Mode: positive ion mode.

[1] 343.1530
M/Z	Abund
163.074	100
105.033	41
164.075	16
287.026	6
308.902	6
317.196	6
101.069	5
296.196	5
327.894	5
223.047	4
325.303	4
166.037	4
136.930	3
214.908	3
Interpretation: Likely Di(propylene glycol) dibenzoate, CC(COCC(C)OC(=O)c1ccccc1)OC(=O)c1ccccc1 or a close isomer (C20H22O5, [M+H]+). Class: Benzene and substituted derivatives. This scan alone may not settle the call. Confidence 0.79. Eluted at 11.9 min.
Possible structures for C20H22O5 [M+H]+ (probability): Di(propylene glycol) dibenzoate, CC(COCC(C)OC(=O)c1ccccc1)OC(=O)c1ccccc1 0.39 | 2-(2-benzoyloxypropoxy)propyl benzoate, CC(COC(=O)c1ccccc1)OCC(C)OC(=O)c1ccccc1 0.09 | 3-(3-benzoyloxypropoxy)propyl benzoate, O=C(OCCCOCCCOC(=O)c1ccccc1)c1ccccc1 0.08 | 2-(1-benzoyloxypropan-2-yloxy)propyl benzoate, CC(COC(=O)c1ccccc1)OC(C)COC(=O)c1ccccc1 0.07 | other 0.37
Fragment ions: m/z 105.033 C7H5O+ | m/z 163.074 C10H11O2+ loss of C10H12O3

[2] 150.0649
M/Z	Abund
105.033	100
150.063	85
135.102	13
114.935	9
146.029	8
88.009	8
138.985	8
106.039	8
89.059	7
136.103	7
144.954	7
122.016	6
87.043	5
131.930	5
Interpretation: Low-mass fragments fit 89.059 C4H9O2+, 87.043 C4H7O2+. Eluted at 12.0 min.

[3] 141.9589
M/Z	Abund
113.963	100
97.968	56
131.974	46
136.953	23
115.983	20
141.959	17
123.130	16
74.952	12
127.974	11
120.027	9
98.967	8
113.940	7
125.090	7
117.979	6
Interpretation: Likely inorganic or metal-containing ion. Confidence 0.80. Eluted at 12.0 min.

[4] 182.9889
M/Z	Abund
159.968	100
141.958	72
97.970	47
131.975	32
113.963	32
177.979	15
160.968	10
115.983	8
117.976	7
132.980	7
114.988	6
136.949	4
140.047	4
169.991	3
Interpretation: Likely inorganic or metal-containing ion. Confidence 0.80. Eluted at 12.0 min.

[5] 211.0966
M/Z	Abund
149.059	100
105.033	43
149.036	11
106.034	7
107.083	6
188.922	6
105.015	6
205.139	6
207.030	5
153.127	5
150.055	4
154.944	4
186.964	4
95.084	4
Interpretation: Likely 2-(2-Hydroxyethoxy)ethyl benzoate, O=C(OCCOCCO)c1ccccc1 (C11H14O4, [M+H]+). Class: Benzene and substituted derivatives. This scan alone may not settle the call. Confidence 0.71. Eluted at 12.1 min.
Possible structures for C11H14O4 [M+H]+ (probability): 2-(2-Hydroxyethoxy)ethyl benzoate, O=C(OCCOCCO)c1ccccc1 0.71 | other 0.29
Fragment ions: m/z 105.033 C7H5O+ benzoyl | m/z 149.059 C9H9O2+ (*CCOC(=O)c1ccccc1)

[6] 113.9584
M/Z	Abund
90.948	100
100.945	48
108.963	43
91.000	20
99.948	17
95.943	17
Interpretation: Likely inorganic or metal-containing ion. Confidence 0.80. Eluted at 12.3 min.

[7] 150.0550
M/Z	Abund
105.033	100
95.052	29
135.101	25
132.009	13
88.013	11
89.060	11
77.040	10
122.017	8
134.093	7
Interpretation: Best ion formula, uncertain: C8H8NO2+. Confidence 0.72. Eluted at 12.3 min.
Fragment ions: m/z 105.033 C7H5O+ loss of CH3NO

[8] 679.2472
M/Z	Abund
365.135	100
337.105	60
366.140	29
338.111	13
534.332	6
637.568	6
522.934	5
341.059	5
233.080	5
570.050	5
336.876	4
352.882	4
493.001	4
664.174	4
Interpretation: Likely formula C35H34N8O5S ([M+H]+, ion C35H35N8O5S+). This scan alone may not settle the call. Confidence 0.73. Eluted at 12.4 min.
Possible structures for C35H34N8O5S [M+H]+ (probability): [C-]#[N+]C(=Cc1cc2c(s1)-c1ccc(N(C)CCOC(=O)NCc3ccc(COc4nc(N)nc5nc[nH]c45)cc3)cc1C2(C)C)C(=O)OC 0.21 | COC(=O)C(C#N)=Cc1cc2c(s1)-c1ccc(N(C)CCOC(=O)NCc3ccc(COc4nc(N)nc5nc[nH]c45)cc3)cc1C2(C)C 0.09 | other 0.70

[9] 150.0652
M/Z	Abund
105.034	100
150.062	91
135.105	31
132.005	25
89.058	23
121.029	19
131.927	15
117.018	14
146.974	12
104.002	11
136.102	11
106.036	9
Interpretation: Composition C7H8N3O+; not identified further. This scan alone may not settle the call. Eluted at 12.4 min.

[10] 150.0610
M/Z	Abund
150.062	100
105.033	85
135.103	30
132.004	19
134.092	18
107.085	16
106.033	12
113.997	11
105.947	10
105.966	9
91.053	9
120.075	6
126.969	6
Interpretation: Best ion formula, uncertain: C7H10NaO2+. What was isolated is the M+1 isotope of that ion. Eluted at 12.5 min.

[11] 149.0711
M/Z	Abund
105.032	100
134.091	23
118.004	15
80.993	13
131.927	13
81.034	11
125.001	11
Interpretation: Best ion formula, uncertain: C8H9N2O+. Eluted at 12.5 min.

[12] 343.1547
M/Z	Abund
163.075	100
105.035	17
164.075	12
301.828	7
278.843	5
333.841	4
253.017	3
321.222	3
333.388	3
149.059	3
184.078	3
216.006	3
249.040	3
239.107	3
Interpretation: Tentatively Di(propylene glycol) dibenzoate, CC(COCC(C)OC(=O)c1ccccc1)OC(=O)c1ccccc1 (C20H22O5, [M+H]+). Class: Benzene and substituted derivatives. This scan alone may not settle the call. Confidence 0.56. Eluted at 12.6 min.
Possible structures for C20H22O5 [M+H]+ (probability): Di(propylene glycol) dibenzoate, CC(COCC(C)OC(=O)c1ccccc1)OC(=O)c1ccccc1 0.56 | 2-(2-benzoyloxypropoxy)propyl benzoate, CC(COC(=O)c1ccccc1)OCC(C)OC(=O)c1ccccc1 0.10 | 3-(3-benzoyloxypropoxy)propyl benzoate, O=C(OCCCOCCCOC(=O)c1ccccc1)c1ccccc1 0.09 | 2-(1-benzoyloxypropan-2-yloxy)propyl benzoate, CC(COC(=O)c1ccccc1)OC(C)COC(=O)c1ccccc1 0.08 | other 0.17
Fragment ions: m/z 163.075 C10H11O2+ loss of C10H12O3

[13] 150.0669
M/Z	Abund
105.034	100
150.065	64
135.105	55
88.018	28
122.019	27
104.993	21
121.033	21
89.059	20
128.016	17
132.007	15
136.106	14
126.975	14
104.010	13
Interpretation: Composition C7H8N3O+; not identified further. This scan alone may not settle the call. Eluted at 12.8 min.

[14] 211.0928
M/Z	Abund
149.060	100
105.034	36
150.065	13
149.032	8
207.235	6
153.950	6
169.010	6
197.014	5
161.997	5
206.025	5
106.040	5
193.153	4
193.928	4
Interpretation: Best ion formula, uncertain: C9H16NaO4+. The call may need more than this one scan. Eluted at 12.9 min.

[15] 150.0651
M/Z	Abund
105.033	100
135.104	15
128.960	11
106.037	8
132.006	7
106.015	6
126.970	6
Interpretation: Best ion formula, uncertain: C7H8N3O+. This scan alone may not settle the call. Eluted at 12.9 min.

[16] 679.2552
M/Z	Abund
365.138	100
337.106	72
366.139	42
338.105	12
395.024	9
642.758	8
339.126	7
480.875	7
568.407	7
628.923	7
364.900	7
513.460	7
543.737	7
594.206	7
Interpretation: Formula candidates: C31H44NaO15+ (score 0.10, explains 63%). Eluted at 12.9 min.

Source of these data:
Source: Homo sapiens
Instrument: maXis
Material: feces
Title: Danone fermentation study
Keywords: fecal, fermentation, fermented foods
Repository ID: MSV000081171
